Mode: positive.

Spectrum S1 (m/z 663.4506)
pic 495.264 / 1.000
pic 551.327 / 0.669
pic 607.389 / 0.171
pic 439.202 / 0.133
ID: [M+H]+ of C42H63O4P, probably Tris(2,4-di-tert-butylphenyl)phosphate, CC(C)(C)c1ccc(OP(=O)(Oc2ccc(C(C)(C)C)cc2C(C)(C)C)Oc2ccc(C(C)(C)C)cc2C(C)(C)C)c(C(C)(C)C)c1. (p = 0.80). Eluted at 86.0 min.
Peak formulas, by exact mass: 439.202 C26H32O4P+ | 495.264 C30H40O4P+ | 551.327 C34H48O4P+ | 607.389 C38H56O4P+
Ranked candidates for C42H63O4P [M+H]+: Tris(2,4-di-tert-butylphenyl)phosphate, CC(C)(C)c1ccc(OP(=O)(Oc2ccc(C(C)(C)C)cc2C(C)(C)C)Oc2ccc(C(C)(C)C)cc2C(C)(C)C)c(C(C)(C)C)c1, p=0.80 | tris(3,5-ditert-butylphenyl) phosphate, CC(C)(C)c1cc(OP(=O)(Oc2cc(C(C)(C)C)cc(C(C)(C)C)c2)Oc2cc(C(C)(C)C)cc(C(C)(C)C)c2)cc(C(C)(C)C)c1, p=0.04 | other, p=0.16

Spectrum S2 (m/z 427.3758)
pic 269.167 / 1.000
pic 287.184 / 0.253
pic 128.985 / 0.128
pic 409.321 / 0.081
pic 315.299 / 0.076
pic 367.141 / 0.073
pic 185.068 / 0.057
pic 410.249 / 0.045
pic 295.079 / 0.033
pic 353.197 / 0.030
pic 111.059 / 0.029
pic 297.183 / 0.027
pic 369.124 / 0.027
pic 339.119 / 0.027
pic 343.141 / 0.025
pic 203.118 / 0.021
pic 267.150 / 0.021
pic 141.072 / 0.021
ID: Ion formula C26H51O4+; adduct and structure open. This scan alone may not settle the call. Some main peaks are unassigned, so the spectrum may be mixed. Eluted at 85.8 min.

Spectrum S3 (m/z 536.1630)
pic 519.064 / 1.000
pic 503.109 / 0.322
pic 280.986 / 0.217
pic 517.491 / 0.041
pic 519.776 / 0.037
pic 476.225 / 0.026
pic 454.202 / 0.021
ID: Reads as siloxane background ion. This scan alone may not settle the call. (p = 0.93). Eluted at 85.7 min.

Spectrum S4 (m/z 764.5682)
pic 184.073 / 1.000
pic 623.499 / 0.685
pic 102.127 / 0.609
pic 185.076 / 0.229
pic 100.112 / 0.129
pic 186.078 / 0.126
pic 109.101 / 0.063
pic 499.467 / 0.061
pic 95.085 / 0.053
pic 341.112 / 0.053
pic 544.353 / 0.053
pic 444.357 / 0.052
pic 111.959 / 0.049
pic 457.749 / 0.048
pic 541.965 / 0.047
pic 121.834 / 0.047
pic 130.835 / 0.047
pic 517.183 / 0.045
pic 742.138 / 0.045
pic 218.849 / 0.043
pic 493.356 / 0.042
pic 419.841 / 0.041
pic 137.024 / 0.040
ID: Fragments with one fitting formula: 109.101 C8H13+, 102.127 C6H16N+, 100.112 C6H14N+, 95.085 C7H11+. No confident formula. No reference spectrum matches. Eluted at 86.1 min.

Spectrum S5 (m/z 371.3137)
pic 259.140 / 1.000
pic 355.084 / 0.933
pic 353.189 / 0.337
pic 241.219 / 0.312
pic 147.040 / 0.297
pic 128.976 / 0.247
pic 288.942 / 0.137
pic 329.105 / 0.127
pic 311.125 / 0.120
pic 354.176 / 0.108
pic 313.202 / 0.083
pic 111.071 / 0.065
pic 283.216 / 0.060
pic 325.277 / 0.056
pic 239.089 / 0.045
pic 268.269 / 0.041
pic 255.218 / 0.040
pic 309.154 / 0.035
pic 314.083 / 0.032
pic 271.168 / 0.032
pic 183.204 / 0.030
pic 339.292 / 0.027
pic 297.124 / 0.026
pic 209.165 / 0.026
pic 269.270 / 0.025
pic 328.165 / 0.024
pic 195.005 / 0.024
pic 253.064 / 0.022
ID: Ion formula C22H43O4+; adduct and structure open. This scan alone may not settle the call. Some main peaks are unassigned, so the spectrum may be mixed. Eluted at 85.9 min.

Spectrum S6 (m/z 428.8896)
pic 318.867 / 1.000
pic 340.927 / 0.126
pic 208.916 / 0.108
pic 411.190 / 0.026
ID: Reads as inorganic or metal-containing ion. This scan alone may not settle the call. (p = 0.78). Eluted at 86.1 min.

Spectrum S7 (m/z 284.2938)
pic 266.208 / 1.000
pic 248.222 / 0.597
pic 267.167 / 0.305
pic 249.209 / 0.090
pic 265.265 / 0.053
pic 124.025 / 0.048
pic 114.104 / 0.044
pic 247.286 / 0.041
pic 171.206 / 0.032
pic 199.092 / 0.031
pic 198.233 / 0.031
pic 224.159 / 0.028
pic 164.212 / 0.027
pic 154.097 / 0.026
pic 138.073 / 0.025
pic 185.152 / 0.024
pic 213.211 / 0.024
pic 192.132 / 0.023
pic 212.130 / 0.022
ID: Tentative composition C18H38NO+. Eluted at 85.9 min.

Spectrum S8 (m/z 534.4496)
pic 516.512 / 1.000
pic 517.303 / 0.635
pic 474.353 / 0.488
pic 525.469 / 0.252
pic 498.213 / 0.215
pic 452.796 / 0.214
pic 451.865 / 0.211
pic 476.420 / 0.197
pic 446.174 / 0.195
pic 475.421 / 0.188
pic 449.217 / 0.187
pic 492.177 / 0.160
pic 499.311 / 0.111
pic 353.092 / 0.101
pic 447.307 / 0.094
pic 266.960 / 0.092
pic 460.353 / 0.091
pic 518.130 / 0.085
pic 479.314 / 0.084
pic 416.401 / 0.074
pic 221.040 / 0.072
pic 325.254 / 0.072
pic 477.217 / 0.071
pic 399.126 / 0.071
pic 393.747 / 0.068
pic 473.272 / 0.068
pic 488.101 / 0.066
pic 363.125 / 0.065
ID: Tentative composition C33H60NO4+. This scan alone may not settle the call. Some main peaks are unassigned, so the spectrum may be mixed. Eluted at 86.0 min.

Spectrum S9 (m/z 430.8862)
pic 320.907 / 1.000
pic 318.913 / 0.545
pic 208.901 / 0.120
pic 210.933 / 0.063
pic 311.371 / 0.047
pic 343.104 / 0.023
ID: Tentative composition C9H16Cl6O4P+. The selected precursor is its M+2 isotope peak. Eluted at 86.2 min.

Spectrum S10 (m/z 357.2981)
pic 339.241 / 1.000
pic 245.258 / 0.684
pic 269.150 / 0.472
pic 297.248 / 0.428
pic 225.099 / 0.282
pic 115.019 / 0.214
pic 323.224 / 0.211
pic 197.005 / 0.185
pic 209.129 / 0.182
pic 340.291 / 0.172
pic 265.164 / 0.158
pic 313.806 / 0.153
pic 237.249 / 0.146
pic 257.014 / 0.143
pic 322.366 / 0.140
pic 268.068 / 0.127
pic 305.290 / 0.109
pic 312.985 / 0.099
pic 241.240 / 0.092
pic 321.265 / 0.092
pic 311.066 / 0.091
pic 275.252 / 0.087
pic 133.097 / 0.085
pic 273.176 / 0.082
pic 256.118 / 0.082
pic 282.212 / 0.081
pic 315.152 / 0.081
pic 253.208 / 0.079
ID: Tentative composition C21H41O4+. This scan alone may not settle the call. Some main peaks are unassigned, so the spectrum may be mixed. Eluted at 85.8 min.

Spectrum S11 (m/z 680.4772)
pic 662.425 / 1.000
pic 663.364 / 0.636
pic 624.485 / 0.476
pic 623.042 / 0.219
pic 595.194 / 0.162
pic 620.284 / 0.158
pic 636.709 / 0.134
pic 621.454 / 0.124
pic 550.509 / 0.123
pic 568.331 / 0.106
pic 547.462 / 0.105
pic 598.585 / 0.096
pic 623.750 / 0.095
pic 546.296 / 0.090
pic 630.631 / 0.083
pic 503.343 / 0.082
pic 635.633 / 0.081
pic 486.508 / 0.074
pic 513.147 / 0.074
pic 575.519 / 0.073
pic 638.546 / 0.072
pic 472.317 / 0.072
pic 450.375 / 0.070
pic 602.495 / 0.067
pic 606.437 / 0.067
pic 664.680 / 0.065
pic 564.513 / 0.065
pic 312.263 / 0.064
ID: Tentative composition C42H67NO4P+. Another ion of the same compound would help confirm this. Eluted at 85.8 min.

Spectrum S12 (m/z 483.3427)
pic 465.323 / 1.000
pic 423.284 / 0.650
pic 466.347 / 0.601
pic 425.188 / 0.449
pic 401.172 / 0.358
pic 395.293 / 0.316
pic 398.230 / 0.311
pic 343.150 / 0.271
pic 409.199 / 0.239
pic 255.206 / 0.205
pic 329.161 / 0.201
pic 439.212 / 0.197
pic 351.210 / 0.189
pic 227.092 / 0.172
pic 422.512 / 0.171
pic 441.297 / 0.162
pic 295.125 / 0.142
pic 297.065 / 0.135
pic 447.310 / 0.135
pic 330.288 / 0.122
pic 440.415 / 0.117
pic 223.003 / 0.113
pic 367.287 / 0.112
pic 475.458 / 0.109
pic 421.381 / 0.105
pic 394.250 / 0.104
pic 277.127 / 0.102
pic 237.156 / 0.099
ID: Tentative composition C29H48NaO4+. This scan alone may not settle the call. Eluted at 86.2 min.

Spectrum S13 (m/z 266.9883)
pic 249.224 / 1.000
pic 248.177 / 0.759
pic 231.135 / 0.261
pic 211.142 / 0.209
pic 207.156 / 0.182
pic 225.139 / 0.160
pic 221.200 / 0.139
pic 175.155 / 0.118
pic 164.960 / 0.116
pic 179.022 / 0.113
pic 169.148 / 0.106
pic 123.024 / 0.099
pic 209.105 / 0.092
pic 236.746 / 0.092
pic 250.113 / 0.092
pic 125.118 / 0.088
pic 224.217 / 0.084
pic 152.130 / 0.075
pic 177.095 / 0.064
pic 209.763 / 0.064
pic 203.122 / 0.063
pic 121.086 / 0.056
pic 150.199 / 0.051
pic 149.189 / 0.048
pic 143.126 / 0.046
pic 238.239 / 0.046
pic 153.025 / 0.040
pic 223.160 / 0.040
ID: Reads as inorganic or metal-containing ion. This scan alone may not settle the call. (p = 0.78). Eluted at 86.2 min.

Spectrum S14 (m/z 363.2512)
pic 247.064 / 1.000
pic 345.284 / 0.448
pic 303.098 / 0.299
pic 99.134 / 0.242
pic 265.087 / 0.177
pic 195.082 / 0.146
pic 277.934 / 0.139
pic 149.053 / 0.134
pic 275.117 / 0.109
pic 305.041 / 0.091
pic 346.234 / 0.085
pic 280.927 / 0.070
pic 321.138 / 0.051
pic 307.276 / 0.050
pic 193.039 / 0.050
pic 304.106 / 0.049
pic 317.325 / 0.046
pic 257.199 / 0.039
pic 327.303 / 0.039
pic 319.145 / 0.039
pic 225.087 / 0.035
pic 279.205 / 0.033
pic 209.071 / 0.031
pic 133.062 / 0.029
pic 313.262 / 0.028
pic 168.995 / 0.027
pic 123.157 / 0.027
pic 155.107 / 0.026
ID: Tentative composition C22H35O4+. This scan alone may not settle the call. Some main peaks are unassigned, so the spectrum may be mixed. Eluted at 86.3 min.

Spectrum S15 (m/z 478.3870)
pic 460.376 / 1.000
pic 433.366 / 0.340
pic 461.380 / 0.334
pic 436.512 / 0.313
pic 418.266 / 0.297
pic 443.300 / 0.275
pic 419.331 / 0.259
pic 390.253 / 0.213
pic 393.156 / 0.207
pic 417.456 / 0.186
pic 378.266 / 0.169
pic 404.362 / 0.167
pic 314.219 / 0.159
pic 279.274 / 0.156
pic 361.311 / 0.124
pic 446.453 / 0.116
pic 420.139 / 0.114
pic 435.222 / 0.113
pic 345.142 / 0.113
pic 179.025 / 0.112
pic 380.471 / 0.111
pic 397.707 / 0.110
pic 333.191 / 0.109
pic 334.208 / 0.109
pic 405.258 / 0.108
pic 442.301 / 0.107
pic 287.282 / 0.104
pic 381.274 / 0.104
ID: Ion formula C29H52NO4+; adduct and structure open. Eluted at 86.2 min.

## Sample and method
Organism or sample type: Mus musculus
Acquired on: LTQ Orbitrap Velos
Preparation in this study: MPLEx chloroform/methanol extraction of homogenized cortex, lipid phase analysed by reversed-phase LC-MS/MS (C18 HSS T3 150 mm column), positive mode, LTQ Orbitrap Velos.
Treatment: wild-type West Nile virus
Material: brain cortex
Strain: C57BL/6J
Method: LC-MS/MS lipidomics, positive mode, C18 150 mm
Time: 6 days
Extract: MPLEx chloroform/methanol, lipid phase
Title: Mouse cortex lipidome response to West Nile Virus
